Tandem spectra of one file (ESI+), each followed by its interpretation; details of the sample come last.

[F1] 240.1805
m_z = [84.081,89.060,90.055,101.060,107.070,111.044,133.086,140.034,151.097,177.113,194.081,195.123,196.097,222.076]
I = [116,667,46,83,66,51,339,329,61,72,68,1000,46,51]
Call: [M+NH4]+ of C10H22O5; best candidate, uncertain: 3,6,9,12-Tetraoxatetradecan-1-ol, CCOCCOCCOCCOCCO. Class: Organooxygen compounds. tR 0.4 min.
Chance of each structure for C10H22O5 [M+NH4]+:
69% 3,6,9,12-Tetraoxatetradecan-1-ol, CCOCCOCCOCCOCCO
31% something else
Annotated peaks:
195.123 = C8H19O5+ (loss of C2H7N)
177.113 = C8H17O4+ (loss of C2H9NO)
151.097 = C6H15O4+ (loss of C4H11NO)
111.044 = C6H7O2+
107.070 = C4H11O3+
101.060 = C5H9O2+
89.060 = C4H9O2+

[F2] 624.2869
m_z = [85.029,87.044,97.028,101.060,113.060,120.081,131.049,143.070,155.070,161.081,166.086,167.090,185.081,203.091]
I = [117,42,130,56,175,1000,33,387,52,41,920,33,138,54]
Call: Tentative formulas, best first: C27H46NO15+ 0.71. Top candidate: [M+NH4]+ of C27H42O15. Under C27H46NO15+: assigned ions: 203.091 C9H15O5+, 185.081 C9H13O4+, 166.086 C9H12NO2+, 161.081 C7H13O4+, 155.070 C8H11O3+, 143.070 C7H11O3+, 113.060 C6H9O2+, 101.060 C5H9O2+, 97.028 C5H5O2+, 87.044 C4H7O2+, 85.029 C4H5O2+. tR 0.5 min.

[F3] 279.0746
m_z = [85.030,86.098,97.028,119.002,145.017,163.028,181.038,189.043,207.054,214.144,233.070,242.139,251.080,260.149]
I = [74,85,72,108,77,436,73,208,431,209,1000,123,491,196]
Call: Precursor loses CO to 251.080, CH2O2 to 233.070. Low-mass fragments fit 97.028 C5H5O2+. tR 0.4 min.

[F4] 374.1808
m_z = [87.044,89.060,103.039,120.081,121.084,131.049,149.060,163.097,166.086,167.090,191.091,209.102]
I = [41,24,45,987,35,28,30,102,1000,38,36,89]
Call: Tentative composition C17H28NO8+. Another ion of the same compound would help confirm this. tR 0.5 min.
Annotated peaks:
209.102 = C8H17O6+
166.086 = C9H12NO2+
163.097 = C7H15O4+
120.081 = C8H10N+
103.039 = C4H7O3+
87.044 = C4H7O2+

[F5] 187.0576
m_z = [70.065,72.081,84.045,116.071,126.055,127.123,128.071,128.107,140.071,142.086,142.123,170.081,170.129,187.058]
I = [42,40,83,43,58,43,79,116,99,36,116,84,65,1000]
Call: Low-mass fragments fit 84.045 C4H6NO+. Commonly read as 84.045 (glutamate or glutamine fragment), though other structures fit. tR 0.4 min.

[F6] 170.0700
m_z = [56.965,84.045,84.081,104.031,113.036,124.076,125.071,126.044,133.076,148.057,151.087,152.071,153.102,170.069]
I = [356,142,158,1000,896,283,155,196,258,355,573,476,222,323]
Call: Low-mass fragments fit 124.076 C7H10NO+. tR 0.4 min.

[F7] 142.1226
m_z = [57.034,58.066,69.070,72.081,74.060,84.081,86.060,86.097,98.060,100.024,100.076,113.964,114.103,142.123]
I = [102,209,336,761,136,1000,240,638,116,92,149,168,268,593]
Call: Ion C8H16NO+, likely [M+H]+ of C8H15NO; structure open. tR 0.4 min.
Annotated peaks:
142.123 = precursor
100.076 = C5H10NO+ (loss of C3H6)
98.060 = C5H8NO+ (loss of C3H8)
86.097 = C5H12N+ (loss of C3H4O)
86.060 = C4H8NO+ (loss of C4H8)
84.081 = C5H10N+ (loss of C3H6O)
74.060 = C3H8NO+ (loss of C5H8)
72.081 = C4H10N+ (loss of C4H6O)
69.070 = C5H9+ (loss of C3H7NO)
58.066 = C3H8N+ (loss of C5H8O)
57.034 = C3H5O+ (loss of C5H11N)

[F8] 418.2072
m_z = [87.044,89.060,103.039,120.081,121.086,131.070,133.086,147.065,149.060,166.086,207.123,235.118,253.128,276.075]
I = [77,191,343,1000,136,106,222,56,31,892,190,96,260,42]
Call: Tentative formulas, best first: C19H32NO9+ 0.85. Top candidate: [M+NH4]+ of C19H28O9. Under C19H32NO9+: fragments: 253.128 C10H21O7+, 235.118 C10H19O6+, 207.123 C9H19O5+, 166.086 C9H12NO2+, 147.065 C6H11O4+, 131.070 C6H11O3+, 103.039 C4H7O3+, 89.060 C4H9O2+, 87.044 C4H7O2+. tR 0.5 min.

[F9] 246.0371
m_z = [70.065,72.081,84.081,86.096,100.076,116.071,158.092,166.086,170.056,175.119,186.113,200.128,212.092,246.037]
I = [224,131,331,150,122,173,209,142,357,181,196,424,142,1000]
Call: Ion formula C10H9NNaO5+; adduct and structure open. Another ion of the same compound would help confirm this. Some main peaks are unassigned, so the spectrum may be mixed. tR 0.5 min.

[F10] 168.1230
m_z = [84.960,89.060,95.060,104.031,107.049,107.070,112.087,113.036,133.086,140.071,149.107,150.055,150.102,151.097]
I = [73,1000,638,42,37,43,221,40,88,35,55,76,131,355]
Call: [M+NH4]+ of C6H14O4; best candidate, uncertain: Triethylene glycol, OCCOCCOCCO. Class: Organooxygen compounds. tR 0.4 min.
Chance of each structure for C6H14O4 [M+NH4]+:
64% Triethylene glycol, OCCOCCOCCO
4% 1-[1-(1-hydroxyethoxy)ethoxy]ethanol, CC(O)OC(C)OC(C)O
32% something else
Annotated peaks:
151.097 = C6H15O4+ (loss of NH3)
107.070 = C4H11O3+ (loss of C2H7NO)
89.060 = C4H9O2+ (loss of C2H9NO2)

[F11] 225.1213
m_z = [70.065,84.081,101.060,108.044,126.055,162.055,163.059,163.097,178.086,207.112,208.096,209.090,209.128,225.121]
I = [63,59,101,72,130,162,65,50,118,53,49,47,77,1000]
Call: Tentative composition C9H18N2NaO3+. Another ion of the same compound would help confirm this. tR 0.4 min.
Annotated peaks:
225.121 = precursor
209.090 = C8H14N2NaO3+ (loss of CH4)
126.055 = C6H8NO2+ (loss of C3H10NNaO)
108.044 = C6H6NO+
101.060 = C5H9O2+
84.081 = C5H10N+
70.065 = C4H8N+

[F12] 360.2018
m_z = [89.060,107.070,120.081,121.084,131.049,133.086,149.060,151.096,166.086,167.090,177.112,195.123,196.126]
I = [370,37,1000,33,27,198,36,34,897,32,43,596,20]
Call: Tentative formulas, best first: C17H30NO7+ 0.81. Under C17H30NO7+: peaks explained: 195.123 C8H19O5+, 177.112 C8H17O4+, 166.086 C9H12NO2+, 89.060 C4H9O2+. tR 0.5 min.

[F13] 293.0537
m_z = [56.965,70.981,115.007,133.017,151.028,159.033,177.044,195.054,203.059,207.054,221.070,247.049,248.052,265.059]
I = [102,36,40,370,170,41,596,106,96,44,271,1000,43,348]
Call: Reads as calcium adduct ion (CaC9H17O8+). tR 0.5 min.

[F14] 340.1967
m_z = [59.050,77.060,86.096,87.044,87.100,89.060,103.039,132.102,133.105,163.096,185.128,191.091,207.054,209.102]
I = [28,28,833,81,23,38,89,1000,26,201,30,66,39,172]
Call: Tentative composition C14H30NO8+. tR 0.4 min.
Annotated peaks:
209.102 = C8H17O6+
191.091 = C8H15O5+
163.096 = C7H15O4+
132.102 = C6H14NO2+
103.039 = C4H7O3+
87.044 = C4H7O2+
86.096 = C5H12N+

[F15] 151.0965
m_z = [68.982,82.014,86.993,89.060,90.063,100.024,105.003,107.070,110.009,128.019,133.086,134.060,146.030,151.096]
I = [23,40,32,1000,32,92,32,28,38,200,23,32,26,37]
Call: Likely Triethylene glycol, OCCOCCOCCO (C6H14O4, [M+H]+). Class: Organooxygen compounds. tR 0.4 min.
Chance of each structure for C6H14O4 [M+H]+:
79% Triethylene glycol, OCCOCCOCCO
21% something else
Annotated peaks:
151.096 = precursor
89.060 = C4H9O2+ from *CCOCCO

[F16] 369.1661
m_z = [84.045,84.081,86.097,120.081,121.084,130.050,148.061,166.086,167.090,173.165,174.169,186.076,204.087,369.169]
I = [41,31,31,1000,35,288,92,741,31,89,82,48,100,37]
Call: Precursor loses C8H13NO5 to 166.086. Low-mass fragments fit 130.050 C5H8NO3+, 120.081 C8H10N+. Commonly read as 120.081 (phenylalanine immonium), though other structures fit. Tentative formulas, best first: C17H25N2O7+ 0.45. tR 0.5 min.

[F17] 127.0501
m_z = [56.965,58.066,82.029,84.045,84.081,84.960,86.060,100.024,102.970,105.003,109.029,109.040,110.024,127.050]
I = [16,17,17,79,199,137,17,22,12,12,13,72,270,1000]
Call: [M+H]+ of C5H6N2O2; a weak lead is Thymine, Cc1cnc(O)nc1O or something close to it. tR 0.4 min.
Chance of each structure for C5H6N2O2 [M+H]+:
49% Thymine, Cc1cnc(O)nc1O
51% something else
Annotated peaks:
127.050 = precursor
110.024 = C5H4NO2+ (loss of NH3)
109.040 = C5H5N2O+ (loss of H2O)
84.045 = C4H6NO+ (loss of HNCO)
82.029 = C4H4NO+ (loss of CH3NO)

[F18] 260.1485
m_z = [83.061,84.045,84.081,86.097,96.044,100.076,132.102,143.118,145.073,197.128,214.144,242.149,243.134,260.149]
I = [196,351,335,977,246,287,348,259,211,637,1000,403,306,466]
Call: Tentative composition C12H22NO5+. tR 0.5 min.
Annotated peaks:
260.149 = precursor
214.144 = C11H20NO3+ (loss of CH2O2)
132.102 = C6H14NO2+
100.076 = C5H10NO+
96.044 = C5H6NO+
86.097 = C5H12N+
84.081 = C5H10N+
84.045 = C4H6NO+

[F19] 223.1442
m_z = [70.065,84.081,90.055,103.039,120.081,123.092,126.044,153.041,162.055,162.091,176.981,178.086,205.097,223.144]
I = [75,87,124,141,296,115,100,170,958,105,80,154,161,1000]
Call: Tentative composition C12H19N2O2+. A better scan would help confirm this. tR 0.5 min.

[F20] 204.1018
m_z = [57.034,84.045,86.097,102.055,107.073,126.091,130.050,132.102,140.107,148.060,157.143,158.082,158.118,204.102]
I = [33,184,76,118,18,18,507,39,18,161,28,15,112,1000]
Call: Ion formula C12H14NO2+; adduct and structure open. A better scan would help confirm this. tR 0.5 min.

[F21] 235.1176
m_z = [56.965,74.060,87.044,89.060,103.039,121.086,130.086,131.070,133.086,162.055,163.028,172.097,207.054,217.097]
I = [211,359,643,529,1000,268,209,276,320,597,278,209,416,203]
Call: Precursor loses C6H10O4 to 89.060. Low-mass fragments fit 131.070 C6H11O3+, 130.086 C6H12NO2+, 121.086 C5H13O3+, 103.039 C4H7O3+, 89.060 C4H9O2+, 87.044 C4H7O2+, 74.060 C3H8NO+. Commonly read as 89.060 (polyethylene glycol unit), though other structures fit. tR 0.5 min.

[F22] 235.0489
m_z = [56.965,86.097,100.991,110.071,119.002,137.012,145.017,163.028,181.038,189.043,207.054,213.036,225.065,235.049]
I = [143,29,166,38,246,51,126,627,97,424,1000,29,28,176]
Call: Reads as metal adduct ion. tR 0.4 min.

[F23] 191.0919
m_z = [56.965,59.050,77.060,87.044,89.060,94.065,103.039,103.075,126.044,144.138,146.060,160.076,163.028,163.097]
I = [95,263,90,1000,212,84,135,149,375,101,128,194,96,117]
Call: Ion C8H15O5+, likely [M+H]+ of C8H14O5; structure open. tR 0.5 min.
Annotated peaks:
163.097 = C7H15O4+ (loss of CO)
103.075 = C5H11O2+ (loss of C3H4O3)
103.039 = C4H7O3+ (loss of C4H8O2)
89.060 = C4H9O2+
87.044 = C4H7O2+
77.060 = C3H9O2+
59.050 = C3H7O+

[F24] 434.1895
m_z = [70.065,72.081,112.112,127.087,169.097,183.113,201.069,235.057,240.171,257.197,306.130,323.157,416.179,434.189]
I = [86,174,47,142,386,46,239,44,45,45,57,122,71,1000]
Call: Ion C17H32N5O4S2+, likely [M+H]+ of C17H31N5O4S2; structure open. Class: Carboxylic acids and derivatives. tR 0.4 min.
Annotated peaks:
434.189 = precursor
416.179 = C17H30N5O3S2+ (loss of H2O)
323.157 = C12H27N4O2S2+
306.130 = C12H24N3O2S2+
257.197 = C12H25N4O2+
240.171 = C12H22N3O2+
183.113 = C9H15N2O2+
169.097 = C8H13N2O2+
127.087 = C6H11N2O+
112.112 = C7H14N+
72.081 = C4H10N+
70.065 = C4H8N+

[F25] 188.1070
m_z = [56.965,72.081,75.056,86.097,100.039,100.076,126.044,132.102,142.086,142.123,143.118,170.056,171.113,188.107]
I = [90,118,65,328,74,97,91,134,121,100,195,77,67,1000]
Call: Ion formula C12H14NO+; adduct and structure open. Another ion of the same compound would help confirm this. tR 0.5 min.

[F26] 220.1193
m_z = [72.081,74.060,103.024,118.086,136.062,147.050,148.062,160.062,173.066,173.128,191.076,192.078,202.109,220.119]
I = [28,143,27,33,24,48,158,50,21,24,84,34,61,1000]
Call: [M+H]+ of C10H13N5O; a weak lead is Zeatin, CC(=CCNc1nc[nH]c2ncnc1-2)CO or something close to it. tR 0.4 min.
Chance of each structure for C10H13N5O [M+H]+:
25% Zeatin, CC(=CCNc1nc[nH]c2ncnc1-2)CO
4% 1-(7H-purin-6-yl)piperidin-4-ol, OC1CCN(c2ncnc3nc[nH]c23)CC1
71% something else
Annotated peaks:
220.119 = precursor
202.109 = C10H12N5+ (loss of H2O)
160.062 = C7H6N5+ (loss of C3H8O)
148.062 = C6H6N5+ (loss of C4H8O)
136.062 = C5H6N5+ (loss of C5H8O)
74.060 = C3H8NO+
72.081 = C4H10N+

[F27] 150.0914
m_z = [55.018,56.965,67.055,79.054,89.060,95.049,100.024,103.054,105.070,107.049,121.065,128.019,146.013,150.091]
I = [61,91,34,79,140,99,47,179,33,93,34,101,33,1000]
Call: Tentative composition C9H12NO+. tR 0.5 min.
Annotated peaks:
150.091 = precursor
121.065 = C8H9O+ (loss of CH3N)
107.049 = C7H7O+ (loss of C2H5N)
105.070 = C8H9+ (loss of CH3NO)
103.054 = C8H7+ (loss of CH5NO)
95.049 = C6H7O+ (loss of C3H5N)
79.054 = C6H7+ (loss of C3H5NO)
67.055 = C5H7+ (loss of C4H5NO)
55.018 = C3H3O+ (loss of C6H9N)

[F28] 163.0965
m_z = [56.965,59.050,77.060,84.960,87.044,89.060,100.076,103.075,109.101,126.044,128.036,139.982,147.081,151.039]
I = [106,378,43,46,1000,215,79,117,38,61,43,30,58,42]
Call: Ion C7H15O4+, likely [M+H]+ of C7H14O4; structure open. tR 0.5 min.
Annotated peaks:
103.075 = C5H11O2+ (loss of C2H4O2)
89.060 = C4H9O2+ (loss of C3H6O2)
87.044 = C4H7O2+ (loss of C3H8O2)
77.060 = C3H9O2+ (loss of C4H6O2)
59.050 = C3H7O+

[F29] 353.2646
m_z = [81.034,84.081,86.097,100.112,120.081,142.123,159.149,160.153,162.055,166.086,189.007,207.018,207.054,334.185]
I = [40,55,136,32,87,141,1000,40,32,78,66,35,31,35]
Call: Low-mass fragments fit 159.149 C8H19N2O+, 142.123 C8H16NO+, 120.081 C8H10N+, 86.097 C5H12N+, 84.081 C5H10N+. tR 0.5 min.

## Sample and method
Organism or sample type: Homo sapiens
Acquired on: Q Exactive
Study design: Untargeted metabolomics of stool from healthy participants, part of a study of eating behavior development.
Material: stool
Clinical group: healthy
Method: C18 RP-UHPLC, Q Exactive, positive mode
Extract: ethanol-water (9:1)
Study: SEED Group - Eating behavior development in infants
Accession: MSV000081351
